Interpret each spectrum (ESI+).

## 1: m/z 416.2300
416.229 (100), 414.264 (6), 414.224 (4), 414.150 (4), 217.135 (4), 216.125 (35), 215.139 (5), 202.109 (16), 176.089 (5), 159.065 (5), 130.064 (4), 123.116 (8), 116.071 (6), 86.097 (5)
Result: Ion C20H34NO8+, likely [M+H]+ of C20H33NO8; structure open. This scan alone may not settle the call. (p = 0.85). Retention time: 155 s.
Ranked candidates for C20H33NO8 [M+H]+: COC(=O)CCC(=O)OCCN1C(C)(C)CC(OC(=O)CCC(=O)O)CC1(C)C (in silico) (0.14); not listed (0.86)
Fragment ions: 416.229: C20H34NO8+ precursor; 216.125: C10H18NO4+; 202.109: C9H16NO4+; 159.065: C7H11O4+; 130.064: C9H8N+; 123.116: C9H15+; 116.071: C5H10NO2+; 86.097: C5H12N+

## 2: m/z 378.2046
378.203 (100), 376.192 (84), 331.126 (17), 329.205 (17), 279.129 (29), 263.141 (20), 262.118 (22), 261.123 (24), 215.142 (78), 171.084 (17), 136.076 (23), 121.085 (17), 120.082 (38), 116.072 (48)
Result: Tentative composition C17H29N3NaO5+. Another ion of the same compound would help confirm this. (p = 0.61). Retention time: 155 s.
Fragment ions: 378.203: C17H29N3NaO5+ precursor; 329.205: C16H29N2O5+ loss of CNNa; 279.129: C12H20N2NaO4+ loss of C5H9NO; 263.141: C14H19N2O3+; 136.076: C8H10NO+; 120.082: C8H10N+; 116.072: C5H10NO2+

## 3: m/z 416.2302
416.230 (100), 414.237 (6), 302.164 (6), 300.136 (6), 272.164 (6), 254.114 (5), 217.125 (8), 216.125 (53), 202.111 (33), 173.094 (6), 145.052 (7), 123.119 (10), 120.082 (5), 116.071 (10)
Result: Ion C20H34NO8+, likely [M+H]+ of C20H33NO8; structure open. This scan alone may not settle the call. (p = 0.89). Retention time: 156 s.
Ranked candidates for C20H33NO8 [M+H]+: COC(=O)CCC(=O)OCCN1C(C)(C)CC(OC(=O)CCC(=O)O)CC1(C)C (in silico) (0.14); not listed (0.86)
Fragment ions: 416.230: C20H34NO8+ precursor; 272.164: C17H22NO2+; 216.125: C10H18NO4+; 173.094: C12H13O+; 120.082: C8H10N+; 116.071: C5H10NO2+

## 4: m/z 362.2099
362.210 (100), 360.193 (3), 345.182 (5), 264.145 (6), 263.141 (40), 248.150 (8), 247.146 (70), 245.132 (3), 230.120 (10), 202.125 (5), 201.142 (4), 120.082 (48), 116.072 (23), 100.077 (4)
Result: Tentatively Val-Phe-Pro, CC(C)C(N)C(=O)NC(Cc1ccccc1)C(=O)N1CCCC1C(=O)O or a related isomer (C19H27N3O4, [M+H]+). Class: Carboxylic acids and derivatives. (p = 0.52). Retention time: 157 s.
Fragment ions: 362.210: C19H28N3O4+ precursor; 345.182: C19H25N2O4+ loss of NH3; 247.146: C14H19N2O2+; 230.120: C14H16NO2+; 120.082: C8H10N+; 116.072: C5H10NO2+; 100.077: C5H10NO+

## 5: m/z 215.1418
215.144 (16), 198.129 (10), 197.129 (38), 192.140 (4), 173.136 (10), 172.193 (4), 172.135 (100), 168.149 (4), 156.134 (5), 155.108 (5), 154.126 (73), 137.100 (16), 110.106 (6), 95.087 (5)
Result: Ion C10H19N2O3+, likely [M+H]+ of C10H18N2O3; structure open. This scan alone may not settle the call. (p = 0.93). Retention time: 157 s.
Ranked candidates for C10H18N2O3 [M+H]+: Dethiobiotin, CC1NC(=O)NC1CCCCCC(=O)O (0.35); 2-[1-[(carbamoylamino)methyl]cyclohexyl]acetic acid, NC(=O)NCC1(CC(=O)O)CCCCC1 (0.14); not listed (0.51)
Fragment ions: 197.129: C10H17N2O2+ loss of H2O; 172.135: C9H18NO2+ loss of HNCO; 155.108: C9H15O2+ loss of CH4N2O

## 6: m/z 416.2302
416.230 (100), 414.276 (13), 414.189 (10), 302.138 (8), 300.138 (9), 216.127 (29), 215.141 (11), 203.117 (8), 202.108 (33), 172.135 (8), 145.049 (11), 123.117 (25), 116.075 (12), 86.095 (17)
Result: The ion is C20H34NO8+. This scan alone may not settle the call. Retention time: 157 s.

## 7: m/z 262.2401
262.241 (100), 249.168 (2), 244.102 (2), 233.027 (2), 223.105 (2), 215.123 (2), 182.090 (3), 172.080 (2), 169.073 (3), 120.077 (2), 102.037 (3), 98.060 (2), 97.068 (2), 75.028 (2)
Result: Tentative composition C14H32NO3+. This scan alone may not settle the call. Retention time: 157 s.

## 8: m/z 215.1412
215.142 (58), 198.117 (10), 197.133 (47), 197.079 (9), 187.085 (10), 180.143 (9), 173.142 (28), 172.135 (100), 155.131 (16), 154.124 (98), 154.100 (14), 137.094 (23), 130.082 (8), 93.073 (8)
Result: Losses from the precursor: HNCO to 172.135, C6H6 to 137.094. Retention time: 158 s.

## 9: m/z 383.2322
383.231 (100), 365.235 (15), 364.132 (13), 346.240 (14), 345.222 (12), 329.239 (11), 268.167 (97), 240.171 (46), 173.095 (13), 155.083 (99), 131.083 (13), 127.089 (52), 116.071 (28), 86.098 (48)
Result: Ion C18H31N4O5+, likely [M+H]+ of C18H30N4O5; structure open. This scan alone may not settle the call. (p = 0.72). Retention time: 158 s.
Ranked candidates for C18H30N4O5 [M+H]+: CCC(C)C(NC(=O)C1CCCN1C(=O)CN)C(=O)N1CCCC1C(=O)O (0.14); CC(C)CC(NC(=O)C1CCCN1C(=O)CN)C(=O)N1CCCC1C(=O)O (in silico) (0.03); not listed (0.83)
Fragment ions: 383.231: C18H31N4O5+ precursor; 268.167: C13H22N3O3+; 240.171: C12H22N3O2+; 155.083: C7H11N2O2+; 131.083: C5H11N2O2+; 116.071: C5H10NO2+; 86.098: C5H12N+

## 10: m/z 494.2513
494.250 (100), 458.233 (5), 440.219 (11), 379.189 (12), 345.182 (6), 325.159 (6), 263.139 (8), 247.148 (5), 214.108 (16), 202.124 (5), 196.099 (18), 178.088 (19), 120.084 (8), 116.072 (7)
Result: Losses from the precursor: 3 H2O to 440.219. Small ions: 116.072 C5H10NO2+. Retention time: 159 s.

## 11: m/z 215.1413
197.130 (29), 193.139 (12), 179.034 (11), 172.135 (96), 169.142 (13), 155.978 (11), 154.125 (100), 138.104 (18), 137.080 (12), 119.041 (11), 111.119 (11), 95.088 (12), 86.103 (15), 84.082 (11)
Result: The ion is C10H19N2O3+. This scan alone may not settle the call. Much of the strong signal is not assigned to this ion. Retention time: 159 s.

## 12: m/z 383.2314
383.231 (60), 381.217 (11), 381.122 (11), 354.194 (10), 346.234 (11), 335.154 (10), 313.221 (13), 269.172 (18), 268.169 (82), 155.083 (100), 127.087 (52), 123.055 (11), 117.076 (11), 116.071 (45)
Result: Ion C18H31N4O5+, likely [M+H]+ of C18H30N4O5; structure open. This scan alone may not settle the call. (p = 0.74). Retention time: 159 s.
Ranked candidates for C18H30N4O5 [M+H]+: CCC(C)C(NC(=O)C1CCCN1C(=O)CN)C(=O)N1CCCC1C(=O)O (0.14); CC(C)CC(NC(=O)C1CCCN1C(=O)CN)C(=O)N1CCCC1C(=O)O (in silico) (0.03); not listed (0.83)
Fragment ions: 383.231: C18H31N4O5+ precursor; 313.221: C15H29N4O3+ loss of C3H2O2; 155.083: C7H11N2O2+; 127.087: C6H11N2O+; 123.055: C6H7N2O+; 116.071: C5H10NO2+

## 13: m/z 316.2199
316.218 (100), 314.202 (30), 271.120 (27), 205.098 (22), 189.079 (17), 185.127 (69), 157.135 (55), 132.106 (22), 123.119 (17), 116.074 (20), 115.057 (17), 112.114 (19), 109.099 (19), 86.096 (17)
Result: Small ions: 112.114 C7H14N+, 86.096 C5H12N+. Retention time: 159 s.

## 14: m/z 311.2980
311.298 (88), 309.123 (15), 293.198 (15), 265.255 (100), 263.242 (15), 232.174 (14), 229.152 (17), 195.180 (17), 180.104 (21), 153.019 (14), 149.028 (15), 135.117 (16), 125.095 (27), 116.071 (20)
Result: Losses from the precursor: C2H6O to 265.255. Retention time: 160 s.

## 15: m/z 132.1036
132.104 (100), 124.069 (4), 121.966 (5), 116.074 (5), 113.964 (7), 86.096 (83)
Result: Small ions: 86.096 C5H12N+. Formula candidates: C6H14NO2+ 0.14. Retention time: 161 s.

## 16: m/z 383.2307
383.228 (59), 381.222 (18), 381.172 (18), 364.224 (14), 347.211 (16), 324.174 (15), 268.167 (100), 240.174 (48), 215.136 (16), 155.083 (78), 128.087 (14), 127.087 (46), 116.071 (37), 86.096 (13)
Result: Ion C18H31N4O5+, likely [M+H]+ of C18H30N4O5; structure open. This scan alone may not settle the call. (p = 0.73). Retention time: 161 s.
Ranked candidates for C18H30N4O5 [M+H]+: CCC(C)C(NC(=O)C1CCCN1C(=O)CN)C(=O)N1CCCC1C(=O)O (0.10); not listed (0.90)
Fragment ions: 383.228: C18H31N4O5+ precursor; 347.211: C18H27N4O3+ loss of 2 H2O; 240.174: C17H22N+; 215.136: C10H19N2O3+; 155.083: C7H11N2O2+; 127.087: C6H11N2O+; 116.071: C5H10NO2+; 86.096: C5H12N+

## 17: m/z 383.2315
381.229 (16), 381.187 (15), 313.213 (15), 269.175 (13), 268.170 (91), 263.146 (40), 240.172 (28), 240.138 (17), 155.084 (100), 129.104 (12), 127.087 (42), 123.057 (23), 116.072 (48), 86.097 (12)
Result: Ion C18H31N4O5+, likely [M+H]+ of C18H30N4O5; structure open. This scan alone may not settle the call. (p = 0.74). Retention time: 162 s.
Ranked candidates for C18H30N4O5 [M+H]+: CCC(C)C(NC(=O)C1CCCN1C(=O)CN)C(=O)N1CCCC1C(=O)O (0.10); not listed (0.90)
Fragment ions: 313.213: C16H29N2O4+ loss of C2H2N2O; 240.138: C16H18NO+; 155.084: C12H11+; 129.104: C6H13N2O+; 127.087: C6H11N2O+; 116.072: C5H10NO2+; 86.097: C5H12N+

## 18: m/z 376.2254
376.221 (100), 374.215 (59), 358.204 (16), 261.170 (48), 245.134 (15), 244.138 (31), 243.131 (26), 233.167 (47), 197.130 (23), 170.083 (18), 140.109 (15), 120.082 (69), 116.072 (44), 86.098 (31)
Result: Tentatively Leu-Phe-Pro, CC(C)CC(N)C(=O)NC(Cc1ccccc1)C(=O)N1CCCC1C(=O)O or a related isomer (C20H29N3O4, [M+H]+). This scan alone may not settle the call. (p = 0.50). Retention time: 163 s.
Fragment ions: 376.221: C20H30N3O4+ precursor; 245.134: C19H17+; 243.131: C11H19N2O4+; 233.167: C14H21N2O+; 120.082: C8H10N+; 116.072: C5H10NO2+; 86.098: C5H12N+

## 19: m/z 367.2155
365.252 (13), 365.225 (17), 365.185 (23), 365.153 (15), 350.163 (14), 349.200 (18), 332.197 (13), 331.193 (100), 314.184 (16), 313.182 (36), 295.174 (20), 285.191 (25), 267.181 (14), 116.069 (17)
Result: Tentative composition C20H31O6+. This scan alone may not settle the call. (p = 0.78). Retention time: 164 s.
Fragment ions: 349.200: C20H29O5+ loss of H2O; 331.193: C20H27O4+ loss of 2 H2O; 313.182: C20H25O3+ loss of 3 H2O; 267.181: C12H27O6+

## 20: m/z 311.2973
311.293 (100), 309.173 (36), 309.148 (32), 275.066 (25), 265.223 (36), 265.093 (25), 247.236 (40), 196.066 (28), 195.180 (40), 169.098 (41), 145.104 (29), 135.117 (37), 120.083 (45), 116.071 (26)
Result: Tentative composition C20H39O2+. This scan alone may not settle the call. Much of the strong signal is not assigned to this ion. Retention time: 164 s.

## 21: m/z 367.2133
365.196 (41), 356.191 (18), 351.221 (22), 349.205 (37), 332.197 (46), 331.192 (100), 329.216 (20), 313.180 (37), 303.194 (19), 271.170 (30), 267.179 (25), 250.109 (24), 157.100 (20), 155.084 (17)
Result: Tentative composition C20H31O6+. (p = 0.80). Retention time: 165 s.
Fragment ions: 331.192: C20H27O4+ loss of 2 H2O; 313.180: C20H25O3+ loss of 3 H2O; 303.194: C19H27O3+ loss of CH2O2 + H2O; 271.170: C18H23O2+ loss of C2H8O4; 267.179: C12H27O6+; 157.100: C12H13+; 155.084: C12H11+

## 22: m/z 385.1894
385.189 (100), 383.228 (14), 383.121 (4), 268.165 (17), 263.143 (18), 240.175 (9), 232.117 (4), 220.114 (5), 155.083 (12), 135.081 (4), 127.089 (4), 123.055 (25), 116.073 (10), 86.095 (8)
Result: Small ions: 86.095 C5H12N+. Retention time: 165 s.

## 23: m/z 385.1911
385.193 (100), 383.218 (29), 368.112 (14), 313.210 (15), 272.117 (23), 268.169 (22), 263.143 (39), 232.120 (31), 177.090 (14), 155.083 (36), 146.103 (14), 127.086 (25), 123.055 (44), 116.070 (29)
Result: Small ions: 116.070 C5H10NO2+. Retention time: 167 s.

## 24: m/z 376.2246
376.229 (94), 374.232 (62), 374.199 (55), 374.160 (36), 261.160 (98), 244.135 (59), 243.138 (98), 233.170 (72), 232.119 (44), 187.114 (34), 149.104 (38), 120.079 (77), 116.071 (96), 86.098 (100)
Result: Small ions: 116.071 C5H10NO2+, 86.098 C5H12N+. Formula candidates: C20H30N3O4+ 0.10. Retention time: 167 s.

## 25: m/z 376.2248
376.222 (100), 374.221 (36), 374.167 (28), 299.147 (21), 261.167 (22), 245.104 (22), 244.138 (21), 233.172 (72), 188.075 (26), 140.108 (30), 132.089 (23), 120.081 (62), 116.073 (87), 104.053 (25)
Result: The ion is C20H30N3O4+. This scan alone may not settle the call. Retention time: 168 s.

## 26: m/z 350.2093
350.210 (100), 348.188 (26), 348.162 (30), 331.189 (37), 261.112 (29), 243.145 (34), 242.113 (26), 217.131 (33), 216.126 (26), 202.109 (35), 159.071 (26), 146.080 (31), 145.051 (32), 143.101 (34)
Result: Ion C18H28N3O4+, likely [M+H]+ of C18H27N3O4; structure open. This scan alone may not settle the call. (p = 0.74). Retention time: 168 s.
Ranked candidates for C18H27N3O4 [M+H]+: Leu-Ala-Phe, CC(C)CC(N)C(=O)NC(C)C(=O)NC(Cc1ccccc1)C(=O)O (0.10); Ala-Leu-Phe, CC(C)CC(NC(=O)C(C)N)C(=O)NC(Cc1ccccc1)C(=O)O (0.09); Ile-Ala-Phe, CCC(C)C(N)C(=O)NC(C)C(=O)NC(Cc1ccccc1)C(=O)O (0.07); Ala-Ile-Phe, CCC(C)C(NC(=O)C(C)N)C(=O)NC(Cc1ccccc1)C(=O)O (0.05); not listed (0.69)
Fragment ions: 350.210: C18H28N3O4+ precursor; 261.112: C15H17O4+ loss of C3H11N3; 242.113: C10H16N3O4+; 202.109: C9H16NO4+; 146.080: C6H12NO3+; 145.051: C6H9O4+

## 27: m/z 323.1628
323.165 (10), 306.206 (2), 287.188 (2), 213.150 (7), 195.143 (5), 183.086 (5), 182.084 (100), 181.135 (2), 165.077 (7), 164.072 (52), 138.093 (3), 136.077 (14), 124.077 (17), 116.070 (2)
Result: Tentative composition C16H23N2O5+. Much of the strong signal is not assigned to this ion. Retention time: 169 s.

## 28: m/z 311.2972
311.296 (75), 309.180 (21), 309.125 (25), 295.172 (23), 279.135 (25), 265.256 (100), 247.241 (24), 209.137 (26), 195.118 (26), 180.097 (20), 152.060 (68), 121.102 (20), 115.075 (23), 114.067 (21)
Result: Tentative composition C20H39O2+. This scan alone may not settle the call. Much of the strong signal is not assigned to this ion. Retention time: 169 s.

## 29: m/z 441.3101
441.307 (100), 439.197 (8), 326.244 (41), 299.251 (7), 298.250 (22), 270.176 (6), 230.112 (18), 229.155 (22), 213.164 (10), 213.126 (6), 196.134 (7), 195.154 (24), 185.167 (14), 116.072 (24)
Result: Tentative composition C22H41N4O5+. (p = 0.65). Retention time: 169 s.
Fragment ions: 441.307: C22H41N4O5+ precursor; 326.244: C17H32N3O3+; 230.112: C9H16N3O4+; 229.155: C11H21N2O3+; 213.164: C16H21+; 213.126: C15H17O+; 196.134: C11H18NO2+; 185.167: C10H21N2O+; 116.072: C5H10NO2+

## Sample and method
Organism: Mus musculus
MS platform: maXis
Preparation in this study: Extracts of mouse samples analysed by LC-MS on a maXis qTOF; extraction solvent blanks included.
Model: MUP-uPA
Genotype: Cd8a knockout
Study: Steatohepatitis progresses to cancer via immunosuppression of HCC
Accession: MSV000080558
